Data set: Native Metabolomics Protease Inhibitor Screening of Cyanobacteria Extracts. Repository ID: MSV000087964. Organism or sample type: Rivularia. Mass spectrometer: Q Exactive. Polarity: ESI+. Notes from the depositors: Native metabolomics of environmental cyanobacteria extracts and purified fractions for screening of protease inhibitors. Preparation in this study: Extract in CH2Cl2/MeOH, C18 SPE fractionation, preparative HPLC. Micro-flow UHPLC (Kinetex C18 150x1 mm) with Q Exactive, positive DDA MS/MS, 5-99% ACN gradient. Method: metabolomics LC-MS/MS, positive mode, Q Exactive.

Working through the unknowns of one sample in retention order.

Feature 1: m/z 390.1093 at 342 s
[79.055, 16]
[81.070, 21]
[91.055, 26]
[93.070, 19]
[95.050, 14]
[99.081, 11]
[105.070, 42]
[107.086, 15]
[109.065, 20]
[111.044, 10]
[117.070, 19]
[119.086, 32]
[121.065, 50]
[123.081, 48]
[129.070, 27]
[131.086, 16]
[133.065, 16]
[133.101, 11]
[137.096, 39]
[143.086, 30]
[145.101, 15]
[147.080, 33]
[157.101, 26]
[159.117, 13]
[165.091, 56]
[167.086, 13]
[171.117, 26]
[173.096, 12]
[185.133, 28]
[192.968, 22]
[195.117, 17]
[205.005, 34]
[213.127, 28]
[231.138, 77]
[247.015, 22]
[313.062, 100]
Low-mass fragments fit 171.117 C13H15+, 159.117 C12H15+, 157.101 C12H13+, 145.101 C11H13+, 143.086 C11H11+, 133.101 C10H13+, 131.086 C10H11+, 129.070 C10H9+, 119.086 C9H11+, 117.070 C9H9+, 107.086 C8H11+, 105.070 C8H9+, 93.070 C7H9+, 91.055 C7H7+, 81.070 C6H9+, 79.055 C6H7+. Commonly read as 91.055 (benzyl or tropylium), though other structures fit. Ranked ion formulas (unconfirmed): C16H19F3N3O3S+ 0.27. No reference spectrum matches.

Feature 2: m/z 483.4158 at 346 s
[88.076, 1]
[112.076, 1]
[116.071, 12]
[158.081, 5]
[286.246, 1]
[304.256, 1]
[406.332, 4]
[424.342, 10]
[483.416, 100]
Ion formula probably C28H55N2O4+. Class: Carboxylic acids and derivatives. Confidence 0.70.
Fragment ions: m/z 483.416 C28H55N2O4+ (precursor) | m/z 424.342 C25H46NO4+ loss of C3H9N | m/z 406.332 C25H44NO3+ loss of C3H11NO | m/z 158.081 C7H12NO3+ | m/z 116.071 C5H10NO2+ | m/z 112.076 C6H10NO+ | m/z 88.076 C4H10NO+

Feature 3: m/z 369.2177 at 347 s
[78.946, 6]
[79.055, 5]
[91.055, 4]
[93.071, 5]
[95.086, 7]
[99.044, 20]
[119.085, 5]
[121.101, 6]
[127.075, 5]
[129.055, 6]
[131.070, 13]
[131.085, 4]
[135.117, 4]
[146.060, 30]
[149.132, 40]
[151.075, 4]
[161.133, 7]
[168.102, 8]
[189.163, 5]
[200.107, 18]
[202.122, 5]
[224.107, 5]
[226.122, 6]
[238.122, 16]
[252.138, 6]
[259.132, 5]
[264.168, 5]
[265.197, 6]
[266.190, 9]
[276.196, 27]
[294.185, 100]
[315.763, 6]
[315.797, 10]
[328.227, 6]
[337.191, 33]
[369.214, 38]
C22H29N2O3+; most likely C22H28N2O3 as [M+H]+. No structure assigned. Confidence 0.78.
Ranked candidates for C22H28N2O3 [M+H]+: 0.14 CN1C(=O)N(CC(=O)c2ccccc2)C(=O)C1(C)C1(C)CC2CCC(C2)C1 | 0.09 COC1CCC2(CC1)Cc1ccc(CCC3CC3)cc1C21NC(=O)NC1=O | 0.08 Zolunicant, COCCC1CC2CN3CCc4c([nH]c5ccccc45)C(C(=O)OC)(C2)C13 | 0.06 CCC1C=CCC(C2(C)C(=O)N(CC(=O)c3ccccc3)C(=O)N2C)CC1 | 0.04 CN1C(=O)N(CC(=O)c2ccccc2)C(=O)C1(C)C1CCC2CCC1CC2 | 0.59 not listed
Fragment ions: m/z 337.191 C21H25N2O2+ loss of CH4O | m/z 294.185 C20H24NO+ loss of C2H5NO2 | m/z 276.196 C17H26NO2+ loss of C5H3NO | m/z 266.190 C19H24N+ loss of C3H5NO3 | m/z 265.197 C20H25+ loss of C2H4N2O3 | m/z 252.138 C17H18NO+ loss of C5H11NO2 | m/z 238.122 C16H16NO+ loss of C6H13NO2 | m/z 224.107 C15H14NO+ loss of C7H15NO2 | m/z 202.122 C13H16NO+ loss of C9H13NO2 | m/z 200.107 C13H14NO+ loss of C9H15NO2 | m/z 189.163 C14H21+ loss of C8H8N2O3 | m/z 168.102 C9H14NO2+ | m/z 161.133 C12H17+ | m/z 151.075 C9H11O2+ | m/z 149.132 C11H17+ | m/z 146.060 C9H8NO+ | m/z 135.117 C10H15+ | m/z 131.085 C10H11+ | m/z 131.070 C6H11O3+ | m/z 129.055 C6H9O3+ | m/z 127.075 C7H11O2+ | m/z 121.101 C9H13+ | m/z 119.085 C9H11+ | m/z 99.044 C5H7O2+ | m/z 95.086 C7H11+ | m/z 93.071 C7H9+ | m/z 91.055 C7H7+ | m/z 79.055 C6H7+

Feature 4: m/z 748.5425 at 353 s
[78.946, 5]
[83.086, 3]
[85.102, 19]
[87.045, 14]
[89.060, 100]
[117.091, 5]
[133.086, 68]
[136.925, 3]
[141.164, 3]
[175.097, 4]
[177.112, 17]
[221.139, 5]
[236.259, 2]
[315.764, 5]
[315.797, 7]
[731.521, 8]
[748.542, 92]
[M+NH4]+ of C36H74O14; a weak lead is CCCCCCCCCCOCCOCCOCCOCCOCCOCCOCCOCCOCCOCCOCCOCCOCCO or something close to it. Confidence 0.58.
Ranked candidates for C36H74O14 [M+NH4]+: 0.58 CCCCCCCCCCOCCOCCOCCOCCOCCOCCOCCOCCOCCOCCOCCOCCOCCO | 0.42 not listed
Fragment ions: m/z 748.542 C36H78NO14+ (precursor) | m/z 731.521 C36H75O14+ loss of NH3 | m/z 221.139 C10H21O5+ | m/z 177.112 C8H17O4+ | m/z 133.086 C6H13O3+ | m/z 117.091 C6H13O2+ | m/z 89.060 C4H9O2+ | m/z 87.045 C4H7O2+ | m/z 85.102 C6H13+

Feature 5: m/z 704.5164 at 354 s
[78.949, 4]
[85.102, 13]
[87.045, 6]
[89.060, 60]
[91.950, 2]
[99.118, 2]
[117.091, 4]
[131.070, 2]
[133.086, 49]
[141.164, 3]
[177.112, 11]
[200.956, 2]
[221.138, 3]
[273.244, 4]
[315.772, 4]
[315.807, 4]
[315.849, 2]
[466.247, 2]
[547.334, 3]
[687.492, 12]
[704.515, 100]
[M+NH4]+ of C34H70O13; a weak lead is CCCCCCCCCCOCCOCCOCCOCCOCCOCCOCCOCCOCCOCCOCCOCCO or something close to it. Confidence 0.52.
Ranked candidates for C34H70O13 [M+NH4]+: 0.52 CCCCCCCCCCOCCOCCOCCOCCOCCOCCOCCOCCOCCOCCOCCOCCO | 0.48 not listed
Fragment ions: m/z 704.515 C34H74NO13+ (precursor) | m/z 687.492 C34H71O13+ loss of NH3 | m/z 547.334 C24H51O13+ loss of C10H23N | m/z 273.244 C16H33O3+ | m/z 221.138 C10H21O5+ | m/z 177.112 C8H17O4+ | m/z 141.164 C10H21+ | m/z 133.086 C6H13O3+ | m/z 117.091 C6H13O2+ | m/z 89.060 C4H9O2+ | m/z 87.045 C4H7O2+ | m/z 85.102 C6H13+

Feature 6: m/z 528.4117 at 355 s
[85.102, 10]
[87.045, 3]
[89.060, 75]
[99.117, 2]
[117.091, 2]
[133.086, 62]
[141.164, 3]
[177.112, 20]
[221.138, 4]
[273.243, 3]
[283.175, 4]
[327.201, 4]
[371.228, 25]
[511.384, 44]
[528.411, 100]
[M+NH4]+ of C26H54O9; a weak lead is CCCCCCCCCCOCCOCCOCCOCCOCCOCCOCCOCCO or something close to it. Class: Organooxygen compounds. Confidence 0.60.
Ranked candidates for C26H54O9 [M+NH4]+: 0.60 CCCCCCCCCCOCCOCCOCCOCCOCCOCCOCCOCCO | 0.04 CC(C)CCCCCCCOCCOCCOCCOCCOCCOCCOCCOCCO | 0.36 not listed
Fragment ions: m/z 528.411 C26H58NO9+ (precursor) | m/z 511.384 C26H55O9+ loss of NH3 | m/z 371.228 C16H35O9+ loss of C10H23N | m/z 327.201 C14H31O8+ | m/z 283.175 C12H27O7+ | m/z 273.243 C16H33O3+ | m/z 221.138 C10H21O5+ | m/z 177.112 C8H17O4+ | m/z 133.086 C6H13O3+ | m/z 89.060 C4H9O2+ | m/z 87.045 C4H7O2+ | m/z 85.102 C6H13+

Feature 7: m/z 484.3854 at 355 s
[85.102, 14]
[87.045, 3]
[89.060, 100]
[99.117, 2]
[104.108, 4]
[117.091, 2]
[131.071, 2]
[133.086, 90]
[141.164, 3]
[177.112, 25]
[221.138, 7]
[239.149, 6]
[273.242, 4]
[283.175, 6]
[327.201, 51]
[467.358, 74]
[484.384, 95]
[M+NH4]+ of C24H50O8; a weak lead is CCCCCCCCCCOCCOCCOCCOCCOCCOCCOCCO or something close to it. Confidence 0.64.
Ranked candidates for C24H50O8 [M+NH4]+: 0.64 CCCCCCCCCCOCCOCCOCCOCCOCCOCCOCCO | 0.36 not listed
Fragment ions: m/z 484.384 C24H54NO8+ (precursor) | m/z 467.358 C24H51O8+ loss of NH3 | m/z 327.201 C14H31O8+ loss of C10H23N | m/z 283.175 C12H27O7+ | m/z 239.149 C10H23O6+ | m/z 221.138 C10H21O5+ | m/z 177.112 C8H17O4+ | m/z 133.086 C6H13O3+ | m/z 89.060 C4H9O2+ | m/z 85.102 C6H13+

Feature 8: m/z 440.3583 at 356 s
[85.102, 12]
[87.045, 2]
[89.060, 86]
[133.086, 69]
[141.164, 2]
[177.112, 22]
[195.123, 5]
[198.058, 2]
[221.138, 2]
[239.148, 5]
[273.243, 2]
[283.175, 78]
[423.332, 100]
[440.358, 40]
[M+NH4]+ of C22H46O7; a weak lead is CCCCCCCCCCOCCOCCOCCOCCOCCOCCO or something close to it. Class: Organooxygen compounds. Confidence 0.51.
Ranked candidates for C22H46O7 [M+NH4]+: 0.42 CCCCCCCCCCOCCOCCOCCOCCOCCOCCO | 0.05 CCCCCCCCC(C)OCCOCCOCCOCCOCCOCCO (in silico) | 0.05 CCCCCC(CCC)COCCOCCOCCOCCOCCOCCO | 0.48 not listed
Fragment ions: m/z 440.358 C22H50NO7+ (precursor) | m/z 423.332 C22H47O7+ loss of NH3 | m/z 283.175 C12H27O7+ loss of C10H23N | m/z 239.148 C10H23O6+ | m/z 195.123 C8H19O5+ | m/z 177.112 C8H17O4+ | m/z 133.086 C6H13O3+ | m/z 89.060 C4H9O2+ | m/z 85.102 C6H13+

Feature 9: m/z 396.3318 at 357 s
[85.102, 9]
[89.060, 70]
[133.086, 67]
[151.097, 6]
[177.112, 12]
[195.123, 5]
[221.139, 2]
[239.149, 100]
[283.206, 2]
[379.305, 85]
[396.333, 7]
[M+NH4]+ of C20H42O6; a weak lead is 2-[2-[2-[2-(2-decoxyethoxy)ethoxy]ethoxy]ethoxy]ethanol, CCCCCCCCCCOCCOCCOCCOCCOCCO or something close to it. Confidence 0.57.
Ranked candidates for C20H42O6 [M+NH4]+: 0.57 2-[2-[2-[2-(2-decoxyethoxy)ethoxy]ethoxy]ethoxy]ethanol, CCCCCCCCCCOCCOCCOCCOCCOCCO | 0.06 CCCCC(C)CCCCOCCOCCOCCOCCOCCO | 0.04 CCCCCC(CCC)COCCOCCOCCOCCOCCO | 0.33 not listed
Fragment ions: m/z 396.333 C20H46NO6+ (precursor) | m/z 379.305 C20H43O6+ loss of NH3 | m/z 239.149 C10H23O6+ loss of C10H23N | m/z 195.123 C8H19O5+ | m/z 177.112 C8H17O4+ | m/z 151.097 C6H15O4+ | m/z 133.086 C6H13O3+ | m/z 89.060 C4H9O2+ | m/z 85.102 C6H13+

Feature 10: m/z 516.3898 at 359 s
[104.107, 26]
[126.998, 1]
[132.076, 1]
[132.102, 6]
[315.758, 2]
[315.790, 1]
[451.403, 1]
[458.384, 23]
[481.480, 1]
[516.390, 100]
[M+H]+ of C28H53NO7; a weak lead is LDGCC 18:1, CCCCCCCCC=CCCCCCCCC(=O)OCC(O)COC(OCC[N+](C)(C)C)C(=O)[O-] or something close to it. Confidence 0.57.
Ranked candidates for C28H53NO7 [M+H]+: 0.57 LDGCC 18:1, CCCCCCCCC=CCCCCCCCC(=O)OCC(O)COC(OCC[N+](C)(C)C)C(=O)[O-] | 0.43 not listed
Fragment ions: m/z 516.390 C28H54NO7+ (precursor) | m/z 458.384 C26H52NO5+ loss of C2H2O2 | m/z 132.102 C6H14NO2+ | m/z 104.107 C5H14NO+

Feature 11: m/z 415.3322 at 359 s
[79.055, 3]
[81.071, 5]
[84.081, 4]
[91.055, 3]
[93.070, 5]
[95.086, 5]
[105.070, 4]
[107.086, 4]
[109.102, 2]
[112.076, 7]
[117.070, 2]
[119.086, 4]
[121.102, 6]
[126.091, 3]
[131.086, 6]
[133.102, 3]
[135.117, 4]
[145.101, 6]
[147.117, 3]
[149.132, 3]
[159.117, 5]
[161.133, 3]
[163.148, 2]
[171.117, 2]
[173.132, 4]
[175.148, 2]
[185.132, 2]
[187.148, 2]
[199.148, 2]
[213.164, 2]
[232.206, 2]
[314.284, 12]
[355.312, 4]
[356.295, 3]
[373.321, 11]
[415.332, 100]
Mass differences fit C2H4O2 to 355.312. Ranked ion formulas (unconfirmed): C26H43N2O2+ 0.70. Top candidate: [M+H]+ of C26H42N2O2. If C26H43N2O2+: main product ions: 373.321 C24H41N2O+, 356.295 C24H38NO+, 355.312 C24H39N2+, 314.284 C22H36N+, 232.206 C16H26N+, 213.164 C16H21+, 199.148 C15H19+, 187.148 C14H19+, 185.132 C14H17+, 175.148 C13H19+, 173.132 C13H17+, 171.117 C13H15+, 163.148 C12H19+, 161.133 C12H17+, 159.117 C12H15+, 149.132 C11H17+, 147.117 C11H15+, 145.101 C11H13+, 135.117 C10H15+, 133.102 C10H13+, 131.086 C10H11+, 126.091 C7H12NO+, 121.102 C9H13+, 119.086 C9H11+, 117.070 C9H9+, 112.076 C6H10NO+, 109.102 C8H13+, 107.086 C8H11+, 105.070 C8H9+, 95.086 C7H11+, 93.070 C7H9+, 91.055 C7H7+, 84.081 C5H10N+, 81.071 C6H9+, 79.055 C6H7+. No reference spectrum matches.

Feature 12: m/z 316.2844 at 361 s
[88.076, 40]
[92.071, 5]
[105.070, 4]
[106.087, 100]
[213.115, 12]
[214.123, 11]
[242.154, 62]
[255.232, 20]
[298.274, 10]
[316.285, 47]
Ion formula probably C18H38NO3+. Confidence 0.80.
Ranked candidates for C18H37NO3 [M+H]+: 0.30 N,N-bis(2-hydroxyethyl)tetradecanamide, CCCCCCCCCCCCCC(=O)N(CCO)CCO | 0.70 not listed
Fragment ions: m/z 316.285 C18H38NO3+ (precursor) | m/z 298.274 C18H36NO2+ loss of H2O | m/z 255.232 C16H31O2+ loss of C2H7NO | m/z 106.087 C4H12NO2+ | m/z 92.071 C3H10NO2+ | m/z 88.076 C4H10NO+

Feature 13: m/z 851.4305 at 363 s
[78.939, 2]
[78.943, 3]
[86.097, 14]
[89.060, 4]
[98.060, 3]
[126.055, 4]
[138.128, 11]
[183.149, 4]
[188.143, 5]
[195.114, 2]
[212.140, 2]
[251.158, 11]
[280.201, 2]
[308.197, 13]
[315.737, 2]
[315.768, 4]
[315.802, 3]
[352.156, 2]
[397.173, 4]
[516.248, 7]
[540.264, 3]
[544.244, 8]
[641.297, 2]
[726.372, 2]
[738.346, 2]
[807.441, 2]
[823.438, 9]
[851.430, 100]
Mass differences fit CO to 823.438, CO2 to 807.441. Low-mass fragments fit 138.128 C9H16N+, 89.060 C4H9O2+, 86.097 C5H12N+. Commonly read as 89.060 (polyethylene glycol unit), 86.097 (leucine or isoleucine immonium), though other structures fit. Formula: undetermined. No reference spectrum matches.

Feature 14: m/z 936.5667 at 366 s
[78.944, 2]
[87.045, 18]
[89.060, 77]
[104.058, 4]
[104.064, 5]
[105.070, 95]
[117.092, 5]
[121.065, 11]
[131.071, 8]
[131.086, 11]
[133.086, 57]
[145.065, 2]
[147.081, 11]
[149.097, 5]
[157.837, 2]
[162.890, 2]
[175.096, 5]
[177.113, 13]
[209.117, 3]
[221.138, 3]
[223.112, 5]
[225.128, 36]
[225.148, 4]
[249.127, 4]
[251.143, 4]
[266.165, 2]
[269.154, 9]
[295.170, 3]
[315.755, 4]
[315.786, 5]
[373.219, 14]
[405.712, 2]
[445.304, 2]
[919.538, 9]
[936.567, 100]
Ion formula probably C50H82NO15+. Confidence 0.53.
Fragment ions: m/z 936.567 C50H82NO15+ (precursor) | m/z 373.219 C26H29O2+ | m/z 269.154 C18H21O2+ | m/z 251.143 C18H19O+ | m/z 225.128 C16H17O+ | m/z 223.112 C16H15O+ | m/z 177.113 C8H17O4+ | m/z 175.096 C8H15O4+ | m/z 149.097 C10H13O+ | m/z 147.081 C10H11O+ | m/z 133.086 C6H13O3+ | m/z 131.086 C10H11+ | m/z 131.071 C6H11O3+ | m/z 121.065 C8H9O+ | m/z 117.092 C6H13O2+ | m/z 105.070 C8H9+ | m/z 89.060 C4H9O2+ | m/z 87.045 C4H7O2+

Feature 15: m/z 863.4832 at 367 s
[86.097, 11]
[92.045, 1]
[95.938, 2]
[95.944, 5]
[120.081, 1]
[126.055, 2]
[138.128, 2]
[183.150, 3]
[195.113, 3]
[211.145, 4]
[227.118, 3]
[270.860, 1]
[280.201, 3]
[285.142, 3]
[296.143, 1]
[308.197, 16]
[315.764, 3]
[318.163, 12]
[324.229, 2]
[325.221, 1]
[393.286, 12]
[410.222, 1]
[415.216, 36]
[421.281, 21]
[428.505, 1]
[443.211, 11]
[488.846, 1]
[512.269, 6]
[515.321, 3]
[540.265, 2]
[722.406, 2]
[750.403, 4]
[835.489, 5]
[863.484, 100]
Mass differences fit CO to 835.489. Low-mass fragments fit 138.128 C9H16N+, 86.097 C5H12N+. Commonly read as 86.097 (leucine or isoleucine immonium), though other structures fit. Formula: undetermined. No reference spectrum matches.

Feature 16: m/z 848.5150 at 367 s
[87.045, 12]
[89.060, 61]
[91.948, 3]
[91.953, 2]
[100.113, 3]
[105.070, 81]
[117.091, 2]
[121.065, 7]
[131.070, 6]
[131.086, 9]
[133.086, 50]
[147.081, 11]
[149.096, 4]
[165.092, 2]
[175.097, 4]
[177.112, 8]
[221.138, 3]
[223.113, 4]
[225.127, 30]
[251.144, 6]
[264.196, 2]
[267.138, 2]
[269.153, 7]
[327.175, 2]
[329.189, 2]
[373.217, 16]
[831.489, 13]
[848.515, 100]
C46H74NO13+; most likely C46H70O13 as [M+NH4]+. No structure assigned. Confidence 0.70.
Ranked candidates for C46H70O13 [M+NH4]+: 0.11 CC(OCCOCCOCCOCCOCCOCCOCCOCCOCCOCCOCCOCCOc1ccc(C(C)c2ccccc2)cc1)c1ccccc1 (in silico) | 0.89 not listed
Fragment ions: m/z 848.515 C46H74NO13+ (precursor) | m/z 831.489 C46H71O13+ loss of NH3 | m/z 373.217 C26H29O2+ | m/z 251.144 C18H19O+ | m/z 225.127 C16H17O+ | m/z 223.113 C16H15O+ | m/z 175.097 C8H15O4+ | m/z 149.096 C10H13O+ | m/z 147.081 C10H11O+ | m/z 131.086 C10H11+ | m/z 131.070 C6H11O3+ | m/z 121.065 C8H9O+ | m/z 105.070 C8H9+ | m/z 87.045 C4H7O2+
